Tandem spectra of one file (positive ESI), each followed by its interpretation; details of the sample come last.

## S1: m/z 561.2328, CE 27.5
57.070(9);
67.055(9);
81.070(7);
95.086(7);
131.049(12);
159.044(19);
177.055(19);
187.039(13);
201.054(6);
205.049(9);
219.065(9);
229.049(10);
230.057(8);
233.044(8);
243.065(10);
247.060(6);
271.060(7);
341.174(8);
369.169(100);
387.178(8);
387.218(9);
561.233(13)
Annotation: Best ion formula, uncertain: C29H37O11+. (p = 0.78).
Annotated peaks: 561.233 C29H37O11+ (precursor); 387.218 C23H31O5+ loss of C6H6O6; 369.169 C22H25O5+ loss of C7H12O6; 341.174 C21H25O4+; 271.060 C15H11O5+; 247.060 C13H11O5+; 243.065 C14H11O4+; 233.044 C12H9O5+; 229.049 C13H9O4+; 219.065 C12H11O4+; 205.049 C11H9O4+; 201.054 C12H9O3+; 187.039 C11H7O3+; 177.055 C10H9O3+; 159.044 C10H7O2+; 131.049 C9H7O+; 95.086 C7H11+; 81.070 C6H9+; 67.055 C5H7+; 57.070 C4H9+

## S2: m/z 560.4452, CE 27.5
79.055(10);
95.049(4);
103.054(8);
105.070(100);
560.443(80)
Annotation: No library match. No confident formula. Small ions: 105.070 C8H9+, 103.054 C8H7+, 79.055 C6H7+.

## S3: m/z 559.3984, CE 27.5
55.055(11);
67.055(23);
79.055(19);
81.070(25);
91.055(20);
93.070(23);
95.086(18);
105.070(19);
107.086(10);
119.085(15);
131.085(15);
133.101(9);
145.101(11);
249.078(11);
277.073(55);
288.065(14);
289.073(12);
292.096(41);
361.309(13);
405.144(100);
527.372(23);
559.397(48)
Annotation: Best ion formula, uncertain: C34H55O6+. (p = 0.61).
Candidates for C34H54O6 [M+H]+, with the chance of each: ergosterol glucoside, CC(C)C(C)C=CC(C)C1CCC2C3=CC=C4CC(OC5OC(CO)C(O)C(O)C5O)CCC4(C)C3CCC21C: 0.19; not listed: 0.81
Annotated peaks: 559.397 C34H55O6+ (precursor); 527.372 C33H51O5+ loss of CH4O; 361.309 C24H41O2+ loss of C10H14O4; 145.101 C11H13+; 133.101 C10H13+; 131.085 C10H11+; 119.085 C9H11+; 107.086 C8H11+; 105.070 C8H9+; 95.086 C7H11+; 93.070 C7H9+; 91.055 C7H7+; 81.070 C6H9+; 79.055 C6H7+; 67.055 C5H7+; 55.055 C4H7+

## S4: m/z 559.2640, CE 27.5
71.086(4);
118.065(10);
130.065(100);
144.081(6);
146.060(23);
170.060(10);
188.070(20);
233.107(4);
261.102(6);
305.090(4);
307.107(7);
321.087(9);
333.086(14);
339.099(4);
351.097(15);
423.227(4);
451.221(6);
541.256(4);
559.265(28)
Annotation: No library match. No confident formula. Small ions: 144.081 C10H10N+, 130.065 C9H8N+, 118.065 C8H8N+.

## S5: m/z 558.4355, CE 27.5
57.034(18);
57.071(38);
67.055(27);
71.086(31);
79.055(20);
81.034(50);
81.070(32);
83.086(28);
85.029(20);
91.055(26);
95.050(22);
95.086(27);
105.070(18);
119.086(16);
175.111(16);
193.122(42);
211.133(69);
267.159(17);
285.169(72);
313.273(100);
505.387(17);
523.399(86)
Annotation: Best ion formula, uncertain: C31H60NO7+.
Annotated peaks: 523.399 C31H55O6+ loss of H2O + NH3; 313.273 C19H37O3+; 285.169 C15H25O5+; 267.159 C15H23O4+; 211.133 C12H19O3+; 193.122 C12H17O2+; 175.111 C12H15O+; 119.086 C9H11+; 105.070 C8H9+; 95.086 C7H11+; 95.050 C6H7O+; 91.055 C7H7+; 85.029 C4H5O2+; 83.086 C6H11+; 81.070 C6H9+; 81.034 C5H5O+; 79.055 C6H7+; 71.086 C5H11+; 67.055 C5H7+; 57.071 C4H9+; 57.034 C3H5O+

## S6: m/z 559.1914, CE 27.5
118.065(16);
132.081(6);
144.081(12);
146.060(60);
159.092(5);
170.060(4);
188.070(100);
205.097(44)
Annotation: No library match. Tentative formulas, best first: C27H31N2O11+ (95% of fragment height). Small ions: 159.092 C10H11N2+, 144.081 C10H10N+, 132.081 C9H10N+, 118.065 C8H8N+.

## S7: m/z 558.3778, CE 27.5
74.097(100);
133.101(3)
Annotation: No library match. Tentative formulas, best first: C33H52NO6+ (100% of fragment height). Small ions: 74.097 C4H12N+.

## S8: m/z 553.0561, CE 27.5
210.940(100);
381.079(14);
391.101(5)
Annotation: Reads as inorganic or metal-containing ion. (p = 0.80).

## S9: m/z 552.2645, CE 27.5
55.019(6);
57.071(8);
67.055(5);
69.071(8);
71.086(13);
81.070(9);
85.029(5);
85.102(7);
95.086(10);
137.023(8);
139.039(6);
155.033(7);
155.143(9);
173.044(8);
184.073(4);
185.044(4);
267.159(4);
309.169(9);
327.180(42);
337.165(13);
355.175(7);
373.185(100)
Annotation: C24H42NO13+; most likely C24H38O13 as [M+NH4]+. No structure assigned. (p = 0.75).
Annotated peaks: 373.185 C18H29O8+ loss of C6H13NO5; 355.175 C18H27O7+ loss of C6H15NO6; 327.180 C17H27O6+; 267.159 C15H23O4+; 185.044 C8H9O5+; 173.044 C7H9O5+; 155.143 C10H19O+; 155.033 C7H7O4+; 139.039 C7H7O3+; 137.023 C7H5O3+; 95.086 C7H11+; 85.102 C6H13+; 85.029 C4H5O2+; 81.070 C6H9+; 71.086 C5H11+; 69.071 C5H9+; 67.055 C5H7+; 57.071 C4H9+; 55.019 C3H3O+

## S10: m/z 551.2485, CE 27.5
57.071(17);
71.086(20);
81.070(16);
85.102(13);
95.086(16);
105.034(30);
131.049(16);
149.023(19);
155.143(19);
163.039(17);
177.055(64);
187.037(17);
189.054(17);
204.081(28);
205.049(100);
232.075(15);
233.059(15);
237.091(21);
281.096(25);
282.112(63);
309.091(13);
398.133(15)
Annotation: Best ion formula, uncertain: C28H39O11+. (p = 0.77).
Annotated peaks: 281.096 C21H13O+; 237.091 C16H13O2+; 233.059 C16H9O2+; 205.049 C11H9O4+; 189.054 C11H9O3+; 177.055 C10H9O3+; 163.039 C9H7O3+; 155.143 C10H19O+; 149.023 C8H5O3+; 131.049 C9H7O+; 105.034 C7H5O+; 95.086 C7H11+; 85.102 C6H13+; 81.070 C6H9+; 71.086 C5H11+; 57.071 C4H9+

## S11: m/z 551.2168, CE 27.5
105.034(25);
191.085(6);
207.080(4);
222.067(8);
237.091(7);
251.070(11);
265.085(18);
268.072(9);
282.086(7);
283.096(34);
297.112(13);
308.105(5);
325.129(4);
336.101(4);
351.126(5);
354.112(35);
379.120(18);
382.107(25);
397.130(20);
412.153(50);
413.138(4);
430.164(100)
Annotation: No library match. Tentative formulas, best first: C33H31N2O6+ (97% of fragment height).

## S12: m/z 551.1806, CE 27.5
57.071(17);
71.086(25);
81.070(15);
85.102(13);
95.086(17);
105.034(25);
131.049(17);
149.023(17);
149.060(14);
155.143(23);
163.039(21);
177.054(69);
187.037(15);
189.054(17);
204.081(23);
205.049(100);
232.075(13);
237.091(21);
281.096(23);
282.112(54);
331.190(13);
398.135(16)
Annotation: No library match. Tentative formulas, best first: C32H27N2O7+ (88% of fragment height). Small ions: 155.143 C10H19O+, 95.086 C7H11+, 85.102 C6H13+, 81.070 C6H9+, 71.086 C5H11+.

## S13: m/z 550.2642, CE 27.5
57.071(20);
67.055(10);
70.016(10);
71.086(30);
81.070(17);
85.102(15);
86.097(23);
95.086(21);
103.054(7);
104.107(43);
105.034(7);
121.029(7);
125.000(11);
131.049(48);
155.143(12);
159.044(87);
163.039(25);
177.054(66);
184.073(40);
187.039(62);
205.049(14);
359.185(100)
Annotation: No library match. Tentative formulas, best first: C28H40NO10+ (90% of fragment height). Under C28H40NO10+: fragment formulas: 359.185 C21H27O5+, 205.049 C11H9O4+, 187.039 C11H7O3+, 177.054 C10H9O3+, 163.039 C9H7O3+, 159.044 C10H7O2+, 155.143 C10H19O+, 131.049 C9H7O+, 121.029 C7H5O2+, 105.034 C7H5O+, 103.054 C8H7+, 95.086 C7H11+, 85.102 C6H13+, 81.070 C6H9+, 71.086 C5H11+, 67.055 C5H7+, 57.071 C4H9+.

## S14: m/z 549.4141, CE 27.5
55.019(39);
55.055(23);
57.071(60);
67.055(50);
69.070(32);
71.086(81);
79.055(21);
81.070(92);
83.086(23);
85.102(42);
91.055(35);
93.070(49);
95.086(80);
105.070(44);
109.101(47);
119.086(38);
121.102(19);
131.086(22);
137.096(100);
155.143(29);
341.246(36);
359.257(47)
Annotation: Best ion formula, uncertain: C33H57O6+.
Annotated peaks: 155.143 C10H19O+; 137.096 C9H13O+; 131.086 C10H11+; 121.102 C9H13+; 119.086 C9H11+; 109.101 C8H13+; 105.070 C8H9+; 95.086 C7H11+; 93.070 C7H9+; 91.055 C7H7+; 85.102 C6H13+; 83.086 C6H11+; 81.070 C6H9+; 79.055 C6H7+; 71.086 C5H11+; 69.070 C5H9+; 67.055 C5H7+; 57.071 C4H9+; 55.055 C4H7+; 55.019 C3H3O+

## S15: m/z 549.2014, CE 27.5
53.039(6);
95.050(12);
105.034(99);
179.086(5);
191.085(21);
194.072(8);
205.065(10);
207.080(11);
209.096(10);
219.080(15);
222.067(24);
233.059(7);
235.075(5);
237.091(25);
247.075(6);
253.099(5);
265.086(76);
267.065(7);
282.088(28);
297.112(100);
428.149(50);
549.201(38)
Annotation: Best ion formula, uncertain: C33H29N2O6+. (p = 0.57).
Annotated peaks: 549.201 C33H29N2O6+ (precursor); 428.149 C26H22NO5+ loss of C7H7NO; 297.112 C18H17O4+; 282.088 C17H14O4+•; 267.065 C16H11O4+; 265.086 C17H13O3+; 237.091 C16H13O2+; 235.075 C16H11O2+; 233.059 C16H9O2+; 222.067 C15H10O2+•; 219.080 C16H11O+; 209.096 C15H13O+; 207.080 C15H11O+; 205.065 C15H9O+; 191.085 C15H11+; 179.086 C14H11+; 105.034 C7H5O+; 95.050 C6H7O+; 53.039 C4H5+

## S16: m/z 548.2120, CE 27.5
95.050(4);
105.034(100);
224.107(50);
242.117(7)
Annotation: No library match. Tentative formulas, best first: C27H34NO11+ (87% of fragment height). Under C27H34NO11+: fragment formulas: 242.117 C15H16NO2+, 224.107 C15H14NO+, 105.034 C7H5O+, 95.050 C6H7O+. Losses from the precursor: C12H20O10 to 224.107.

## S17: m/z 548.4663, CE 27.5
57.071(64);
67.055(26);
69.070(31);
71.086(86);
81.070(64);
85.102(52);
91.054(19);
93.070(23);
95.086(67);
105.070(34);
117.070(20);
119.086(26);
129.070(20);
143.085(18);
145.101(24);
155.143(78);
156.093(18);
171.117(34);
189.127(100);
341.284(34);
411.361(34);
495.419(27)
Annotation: Best ion formula, uncertain: C34H62NO4+. (p = 0.59).
Annotated peaks: 495.419 C34H55O2+ loss of 2 H2O + NH3; 189.127 C13H17O+; 171.117 C13H15+; 156.093 C12H12+•; 155.143 C10H19O+; 145.101 C11H13+; 143.085 C11H11+; 129.070 C10H9+; 119.086 C9H11+; 117.070 C9H9+; 105.070 C8H9+; 95.086 C7H11+; 93.070 C7H9+; 91.054 C7H7+; 85.102 C6H13+; 81.070 C6H9+; 71.086 C5H11+; 69.070 C5H9+; 67.055 C5H7+; 57.071 C4H9+

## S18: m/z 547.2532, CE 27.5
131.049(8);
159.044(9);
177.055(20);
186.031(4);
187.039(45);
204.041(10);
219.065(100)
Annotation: Best ion formula, uncertain: C29H39O10+. (p = 0.65).
Annotated peaks: 219.065 C12H11O4+; 187.039 C11H7O3+; 177.055 C10H9O3+; 159.044 C10H7O2+; 131.049 C9H7O+

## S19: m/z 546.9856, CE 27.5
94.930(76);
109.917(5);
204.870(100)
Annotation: Reads as inorganic or metal-containing ion. (p = 0.65).

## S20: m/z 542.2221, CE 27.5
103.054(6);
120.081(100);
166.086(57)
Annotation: Best ion formula, uncertain: C25H36NO12+. (p = 0.63).
Annotated peaks: 166.086 C9H12NO2+; 120.081 C8H10N+; 103.054 C8H7+

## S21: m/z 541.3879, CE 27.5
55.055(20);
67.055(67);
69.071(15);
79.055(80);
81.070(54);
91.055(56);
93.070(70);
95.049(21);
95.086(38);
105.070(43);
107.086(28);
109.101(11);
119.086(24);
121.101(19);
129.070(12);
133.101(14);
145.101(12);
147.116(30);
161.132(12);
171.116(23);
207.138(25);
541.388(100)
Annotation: Best ion formula, uncertain: C34H53O5+.
Annotated peaks: 541.388 C34H53O5+ (precursor); 207.138 C13H19O2+; 171.116 C13H15+; 161.132 C12H17+; 147.116 C11H15+; 145.101 C11H13+; 133.101 C10H13+; 129.070 C10H9+; 121.101 C9H13+; 119.086 C9H11+; 109.101 C8H13+; 107.086 C8H11+; 105.070 C8H9+; 95.086 C7H11+; 95.049 C6H7O+; 93.070 C7H9+; 91.055 C7H7+; 81.070 C6H9+; 79.055 C6H7+; 69.071 C5H9+; 67.055 C5H7+; 55.055 C4H7+

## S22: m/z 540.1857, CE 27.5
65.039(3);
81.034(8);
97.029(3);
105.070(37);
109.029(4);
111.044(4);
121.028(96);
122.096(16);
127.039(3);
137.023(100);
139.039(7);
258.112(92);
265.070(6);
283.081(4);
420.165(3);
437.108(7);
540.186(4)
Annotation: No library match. Tentative formulas, best first: C28H30NO10+ (94% of fragment height). Under C28H30NO10+: main product ions: 265.070 C13H13O6+, 258.112 C15H16NO3+, 139.039 C7H7O3+, 137.023 C7H5O3+, 122.096 C8H12N+, 121.028 C7H5O2+, 105.070 C8H9+, 81.034 C5H5O+.

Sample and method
Study organism: Houttuynia cordata
Mass spectrometer: Q Exactive
Data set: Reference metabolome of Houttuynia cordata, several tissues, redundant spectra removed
